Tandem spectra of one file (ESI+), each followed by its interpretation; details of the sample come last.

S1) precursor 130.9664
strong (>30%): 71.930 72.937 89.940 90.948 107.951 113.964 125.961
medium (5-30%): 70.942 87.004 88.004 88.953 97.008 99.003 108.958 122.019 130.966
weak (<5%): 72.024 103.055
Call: Probably not a sample metabolite as such: iron adduct ion, FeC2H5NO2+. RT 106 s.

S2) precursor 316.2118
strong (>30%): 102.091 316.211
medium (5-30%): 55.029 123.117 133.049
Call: Ion C16H30NO5+, likely [M+H]+ of C16H29NO5; structure open. A better scan would help confirm this. RT 115 s.
Fragment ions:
- 316.211 = C16H30NO5+ precursor
- 123.117 = C9H15+
- 102.091 = C5H12NO+

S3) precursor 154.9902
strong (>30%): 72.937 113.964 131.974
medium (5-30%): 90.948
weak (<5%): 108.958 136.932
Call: Reads as inorganic or metal-containing ion. RT 118 s.

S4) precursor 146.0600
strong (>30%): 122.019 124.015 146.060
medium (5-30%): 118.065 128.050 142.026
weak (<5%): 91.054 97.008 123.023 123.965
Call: Composition C9H8NO+; not identified further. RT 120 s.

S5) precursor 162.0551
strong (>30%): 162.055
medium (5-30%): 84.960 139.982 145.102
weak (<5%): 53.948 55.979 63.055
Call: Best ion formula, uncertain: C9H8NO2+. A better scan would help confirm this. RT 127 s.

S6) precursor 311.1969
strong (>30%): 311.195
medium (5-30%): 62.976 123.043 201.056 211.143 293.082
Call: Best ion formula, uncertain: C16H27N2O4+. This ion alone may not settle the call. RT 132 s.

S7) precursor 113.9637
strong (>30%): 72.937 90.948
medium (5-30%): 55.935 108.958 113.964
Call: Probably not a sample metabolite as such: iron adduct ion, FeC2H4NO+. RT 132 s.

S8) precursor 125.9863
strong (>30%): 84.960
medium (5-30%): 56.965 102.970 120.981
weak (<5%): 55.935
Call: Probably not a sample metabolite as such: calcium adduct ion, CaC3H4NO2+. RT 134 s.

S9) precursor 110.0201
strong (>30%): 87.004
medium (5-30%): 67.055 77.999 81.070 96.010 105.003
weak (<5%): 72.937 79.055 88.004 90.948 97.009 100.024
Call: Probably not a sample metabolite as such: magnesium adduct ion, MgC2H4N3O+. A better scan would help confirm this. RT 136 s.

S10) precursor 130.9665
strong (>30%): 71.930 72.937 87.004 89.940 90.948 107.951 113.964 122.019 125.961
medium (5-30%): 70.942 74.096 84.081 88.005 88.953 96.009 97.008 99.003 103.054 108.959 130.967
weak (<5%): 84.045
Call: Probably not a sample metabolite as such: iron adduct ion, FeC2H5NO2+. RT 137 s.

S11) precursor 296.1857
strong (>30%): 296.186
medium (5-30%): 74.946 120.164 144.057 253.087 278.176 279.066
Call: Best ion formula, uncertain: C16H26NO4+. A better scan would help confirm this. RT 140 s.

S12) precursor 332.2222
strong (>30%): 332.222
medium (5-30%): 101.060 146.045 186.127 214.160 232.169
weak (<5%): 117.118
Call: Best ion formula, uncertain: C20H30NO3+. A better scan would help confirm this. RT 144 s.
Fragment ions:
- 332.222 = C20H30NO3+ precursor
- 232.169 = C15H22NO+
- 214.160 = C15H20N+
- 186.127 = C13H16N+
- 101.060 = C5H9O2+

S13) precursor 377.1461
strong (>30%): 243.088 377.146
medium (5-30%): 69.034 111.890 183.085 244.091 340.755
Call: [M+H]+ of C17H20N4O6, probably Riboflavin, Cc1cc2nc3c(=O)[nH]c(=O)nc-3n(CC(O)C(O)C(O)CO)c2cc1C. RT 148 s.
Structure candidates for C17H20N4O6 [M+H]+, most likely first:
- Riboflavin, Cc1cc2nc3c(=O)[nH]c(=O)nc-3n(CC(O)C(O)C(O)CO)c2cc1C (0.88)
- something else (0.12)
Fragment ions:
- 377.146 = C17H21N4O6+ precursor
- 243.088 = C12H11N4O2+ (*n1c2nc(=O)[nH]c(=O)c-2nc2cc(C)c(C)cc21)
- 69.034 = C4H5O+

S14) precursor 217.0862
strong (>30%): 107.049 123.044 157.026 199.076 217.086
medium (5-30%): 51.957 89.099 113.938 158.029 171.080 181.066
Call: Best ion formula, uncertain: C13H13O3+. RT 148 s.
Fragment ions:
- 217.086 = C13H13O3+ precursor
- 199.076 = C13H11O2+ loss of H2O
- 181.066 = C13H9O+ loss of 2 H2O
- 171.080 = C12H11O+ loss of CH2O2
- 123.044 = C7H7O2+ loss of C6H6O
- 107.049 = C7H7O+

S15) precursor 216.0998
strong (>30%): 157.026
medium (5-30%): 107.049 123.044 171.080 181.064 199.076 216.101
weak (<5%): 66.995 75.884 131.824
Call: Ion C11H15NNaO2+, likely [M+Na]+ of C11H15NO2; structure open. A better scan would help confirm this. RT 150 s.
Fragment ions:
- 216.101 = C11H15NNaO2+ precursor
- 157.026 = C8H6NaO2+ loss of C3H9N
- 123.044 = C7H7O2+ loss of C4H8NNa
- 107.049 = C7H7O+

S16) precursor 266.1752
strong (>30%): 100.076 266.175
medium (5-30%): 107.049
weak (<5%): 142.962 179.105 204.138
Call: Ion C15H24NO3+, likely [M+H]+ of C15H23NO3; structure open. RT 151 s.
Fragment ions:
- 266.175 = C15H24NO3+ precursor
- 204.138 = C13H18NO+ loss of C2H6O2
- 107.049 = C7H7O+
- 100.076 = C5H10NO+

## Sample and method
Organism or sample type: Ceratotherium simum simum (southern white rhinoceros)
Instrument: Q Exactive
Preparation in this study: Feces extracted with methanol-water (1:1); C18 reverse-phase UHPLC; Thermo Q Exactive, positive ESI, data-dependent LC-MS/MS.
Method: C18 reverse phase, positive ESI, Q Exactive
Sex: female
Latitude and longitude as deposited: 32.88 N, 117.23 W
Setting: zoo
Health: healthy
Material: feces
Extract: methanol-water (1:1)
Dataset: SD Zoo - Rhino fecal samples 2019
